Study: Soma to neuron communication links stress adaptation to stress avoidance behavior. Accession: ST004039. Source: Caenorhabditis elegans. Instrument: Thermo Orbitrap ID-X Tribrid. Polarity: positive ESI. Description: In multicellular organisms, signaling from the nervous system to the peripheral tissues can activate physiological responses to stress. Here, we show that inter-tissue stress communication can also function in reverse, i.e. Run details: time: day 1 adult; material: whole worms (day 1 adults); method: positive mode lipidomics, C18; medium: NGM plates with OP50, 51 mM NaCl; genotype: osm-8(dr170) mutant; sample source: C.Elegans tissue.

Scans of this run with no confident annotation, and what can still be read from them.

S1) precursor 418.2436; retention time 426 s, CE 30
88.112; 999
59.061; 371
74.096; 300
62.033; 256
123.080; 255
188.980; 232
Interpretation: Low-mass fragments fit 88.112 C5H14N+, 74.096 C4H12N+, 59.061 C2H7N2+. No confident formula. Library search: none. The spectrum may be mixed.

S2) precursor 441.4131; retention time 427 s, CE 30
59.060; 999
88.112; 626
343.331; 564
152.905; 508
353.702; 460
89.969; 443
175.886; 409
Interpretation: Best ion formula, uncertain: C27H54NO3+. The selected precursor is its M+1 isotope peak.

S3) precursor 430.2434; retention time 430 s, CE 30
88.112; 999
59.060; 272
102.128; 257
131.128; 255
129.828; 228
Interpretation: Low-mass fragments fit 102.128 C6H16N+, 88.112 C5H14N+, 59.060 C2H7N2+. No confident formula. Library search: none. The spectrum may be mixed.

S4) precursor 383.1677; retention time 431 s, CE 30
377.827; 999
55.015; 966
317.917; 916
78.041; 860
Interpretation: Ion formula C17H28NaO8+; adduct and structure open. Another ion of the same compound would help confirm this. The spectrum may be mixed.

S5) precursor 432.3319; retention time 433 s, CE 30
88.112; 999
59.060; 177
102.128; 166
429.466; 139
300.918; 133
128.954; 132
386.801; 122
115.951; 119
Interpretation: Low-mass fragments fit 88.112 C5H14N+, 59.060 C2H7N2+. No confident formula. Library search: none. The spectrum may be mixed.

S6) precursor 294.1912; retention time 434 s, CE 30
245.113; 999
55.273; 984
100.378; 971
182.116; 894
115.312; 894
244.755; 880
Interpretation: Best ion formula, uncertain: C13H28NO6+. Possibly formed in the source. Some main peaks are unassigned, so the spectrum may be mixed.

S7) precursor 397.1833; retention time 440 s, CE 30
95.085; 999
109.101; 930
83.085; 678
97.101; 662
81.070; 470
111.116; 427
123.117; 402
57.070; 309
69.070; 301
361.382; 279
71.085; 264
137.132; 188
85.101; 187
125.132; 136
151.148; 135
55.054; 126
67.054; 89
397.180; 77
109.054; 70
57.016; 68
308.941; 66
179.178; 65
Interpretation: Best ion formula, uncertain: C18H30NaO8+. This spectrum alone may not be enough to confirm it. (p = 0.69) The spectrum may be mixed.
Annotated peaks: 55.054 C4H7+ | 57.070 C4H9+ | 67.054 C5H7+ | 69.070 C5H9+ | 71.085 C5H11+ | 81.070 C6H9+ | 83.085 C6H11+ | 85.101 C6H13+ | 95.085 C7H11+ | 97.101 C7H13+ | 109.101 C8H13+ | 111.116 C8H15+ | 123.117 C9H15+ | 125.132 C9H17+ | 137.132 C10H17+ | 151.148 C11H19+ | 397.180 precursor

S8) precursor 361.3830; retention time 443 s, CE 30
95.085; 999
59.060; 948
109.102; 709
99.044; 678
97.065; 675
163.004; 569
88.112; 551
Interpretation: Best ion formula, uncertain: C26H49+. A better scan would help confirm this. Some main peaks are unassigned, so the spectrum may be mixed. The spectrum may be mixed.

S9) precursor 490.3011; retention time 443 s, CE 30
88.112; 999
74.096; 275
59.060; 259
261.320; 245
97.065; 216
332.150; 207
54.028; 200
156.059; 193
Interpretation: Low-mass fragments fit 97.065 C6H9O+, 88.112 C5H14N+, 74.096 C4H12N+, 59.060 C2H7N2+. No confident formula. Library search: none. The spectrum may be mixed.

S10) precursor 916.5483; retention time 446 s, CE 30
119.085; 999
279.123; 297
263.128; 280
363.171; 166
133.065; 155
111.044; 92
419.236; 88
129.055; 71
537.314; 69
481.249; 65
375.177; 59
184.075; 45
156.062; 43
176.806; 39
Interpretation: Low-mass fragments fit 129.055 C6H9O3+, 119.085 C9H11+, 111.044 C6H7O2+. No confident formula. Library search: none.

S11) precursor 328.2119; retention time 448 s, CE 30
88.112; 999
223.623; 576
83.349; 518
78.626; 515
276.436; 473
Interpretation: Best ion formula, uncertain: C17H30NO5+. A better scan would help confirm this. Some main peaks are unassigned, so the spectrum may be mixed. The spectrum may be mixed.

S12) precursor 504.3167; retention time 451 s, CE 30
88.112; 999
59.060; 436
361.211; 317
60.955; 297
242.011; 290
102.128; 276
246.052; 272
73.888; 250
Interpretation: Low-mass fragments fit 102.128 C6H16N+, 88.112 C5H14N+, 59.060 C2H7N2+. No confident formula. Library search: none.

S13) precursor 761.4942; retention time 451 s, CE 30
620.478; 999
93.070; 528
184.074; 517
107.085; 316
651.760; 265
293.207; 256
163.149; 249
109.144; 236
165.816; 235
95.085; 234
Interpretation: Best ion formula, uncertain: C43H71NO8P+. The selected precursor is its M+1 isotope peak. (p = 0.74)

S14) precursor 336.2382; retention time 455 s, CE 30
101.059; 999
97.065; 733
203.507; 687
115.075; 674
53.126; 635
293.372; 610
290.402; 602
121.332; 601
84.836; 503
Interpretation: Ion formula C16H34NO6+; adduct and structure open. Some main peaks are unassigned, so the spectrum may be mixed. The spectrum may be mixed.

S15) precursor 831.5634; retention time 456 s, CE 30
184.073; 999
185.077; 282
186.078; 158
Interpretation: Best ion formula, uncertain: C47H80N2O8P+. Another ion of the same compound would help confirm this. (p = 0.67).
Annotated peaks: 184.073 C5H15NO4P+
